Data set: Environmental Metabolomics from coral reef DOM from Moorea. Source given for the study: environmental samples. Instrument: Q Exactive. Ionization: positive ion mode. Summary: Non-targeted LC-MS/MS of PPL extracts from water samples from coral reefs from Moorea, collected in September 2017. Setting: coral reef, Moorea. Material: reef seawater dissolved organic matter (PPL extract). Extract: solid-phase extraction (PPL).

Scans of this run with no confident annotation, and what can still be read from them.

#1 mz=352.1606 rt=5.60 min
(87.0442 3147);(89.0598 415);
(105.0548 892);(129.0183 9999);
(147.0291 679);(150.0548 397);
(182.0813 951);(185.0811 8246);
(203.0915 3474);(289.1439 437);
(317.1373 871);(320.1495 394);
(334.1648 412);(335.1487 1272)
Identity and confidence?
Small ions: 147.0291 C5H7O5+, 129.0183 C5H5O4+, 105.0548 C4H9O3+, 87.0442 C4H7O2+.

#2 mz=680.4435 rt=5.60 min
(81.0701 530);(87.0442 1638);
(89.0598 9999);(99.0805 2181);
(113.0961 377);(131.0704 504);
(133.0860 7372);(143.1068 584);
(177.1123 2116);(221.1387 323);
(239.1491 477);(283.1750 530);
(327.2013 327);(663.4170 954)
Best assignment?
Small ions: 143.1068 C8H15O2+, 133.0860 C6H13O3+, 131.0704 C6H11O3+, 99.0805 C6H11O+, 89.0598 C4H9O2+, 87.0442 C4H7O2+, 81.0701 C6H9+. Often a marker: 133.0860 (polyethylene glycol unit), 89.0598 (polyethylene glycol unit); isomers are possible.

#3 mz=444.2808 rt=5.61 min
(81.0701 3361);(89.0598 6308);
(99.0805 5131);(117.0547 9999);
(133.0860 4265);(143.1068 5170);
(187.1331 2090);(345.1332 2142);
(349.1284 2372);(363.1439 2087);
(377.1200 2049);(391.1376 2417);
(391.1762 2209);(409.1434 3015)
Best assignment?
Small ions: 143.1068 C8H15O2+, 133.0860 C6H13O3+, 117.0547 C5H9O3+, 99.0805 C6H11O+, 89.0598 C4H9O2+, 81.0701 C6H9+. Often a marker: 133.0860 (polyethylene glycol unit), 89.0598 (polyethylene glycol unit); isomers are possible.
